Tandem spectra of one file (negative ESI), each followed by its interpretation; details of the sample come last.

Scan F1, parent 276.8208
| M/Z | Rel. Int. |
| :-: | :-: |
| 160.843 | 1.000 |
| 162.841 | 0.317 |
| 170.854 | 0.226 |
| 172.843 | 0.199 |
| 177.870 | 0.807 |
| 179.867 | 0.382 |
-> Likely inorganic or metal-containing ion. Retention 0.4 min.

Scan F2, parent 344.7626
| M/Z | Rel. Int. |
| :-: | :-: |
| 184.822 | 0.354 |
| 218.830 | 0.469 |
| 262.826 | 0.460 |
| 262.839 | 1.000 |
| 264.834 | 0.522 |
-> Likely inorganic or metal-containing ion. A better scan would help confirm this. Retention 0.5 min.

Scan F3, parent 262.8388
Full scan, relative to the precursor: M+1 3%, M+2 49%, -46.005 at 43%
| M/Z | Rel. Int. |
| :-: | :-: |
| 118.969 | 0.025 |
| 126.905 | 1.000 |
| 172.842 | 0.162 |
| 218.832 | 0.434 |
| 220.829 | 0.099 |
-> Likely inorganic or metal-containing ion. Retention 0.5 min.

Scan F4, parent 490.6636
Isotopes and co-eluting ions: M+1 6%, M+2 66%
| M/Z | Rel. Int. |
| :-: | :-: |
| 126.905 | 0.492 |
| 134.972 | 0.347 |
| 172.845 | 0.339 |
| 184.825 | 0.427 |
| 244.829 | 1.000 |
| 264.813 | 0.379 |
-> Likely inorganic or metal-containing ion. Retention 0.5 min.

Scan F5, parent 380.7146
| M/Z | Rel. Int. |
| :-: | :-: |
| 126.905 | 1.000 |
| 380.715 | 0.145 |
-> Likely inorganic or metal-containing ion. A better scan would help confirm this. Retention 0.5 min.

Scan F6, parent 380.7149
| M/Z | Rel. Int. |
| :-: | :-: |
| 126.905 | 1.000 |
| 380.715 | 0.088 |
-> Likely inorganic or metal-containing ion. A better scan would help confirm this. Retention 0.5 min.

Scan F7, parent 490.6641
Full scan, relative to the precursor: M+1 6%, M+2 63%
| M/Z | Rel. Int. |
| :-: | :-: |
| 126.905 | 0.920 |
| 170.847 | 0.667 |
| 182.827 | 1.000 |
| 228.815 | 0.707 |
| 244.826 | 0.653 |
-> Likely inorganic or metal-containing ion. A better scan would help confirm this. Retention 0.5 min.

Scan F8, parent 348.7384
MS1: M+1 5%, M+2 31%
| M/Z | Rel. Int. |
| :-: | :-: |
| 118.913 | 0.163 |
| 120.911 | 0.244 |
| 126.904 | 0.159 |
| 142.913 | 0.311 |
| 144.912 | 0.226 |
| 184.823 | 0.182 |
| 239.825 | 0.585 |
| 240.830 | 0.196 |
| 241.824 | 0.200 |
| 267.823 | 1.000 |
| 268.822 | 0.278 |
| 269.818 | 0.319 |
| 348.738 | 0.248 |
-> Likely inorganic or metal-containing ion. Retention 0.6 min.

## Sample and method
Source: Asparagopsis taxiformis
MS platform: Bruker timsTOF
Sampling year: 2023
Material: gametophyte thalli
Time: Summer
Sample metadata: chromatography: Reversed phase; Phenomenex Kinetex C18 (50 x 2.1mm,1.7um); site: Bat galim
Project: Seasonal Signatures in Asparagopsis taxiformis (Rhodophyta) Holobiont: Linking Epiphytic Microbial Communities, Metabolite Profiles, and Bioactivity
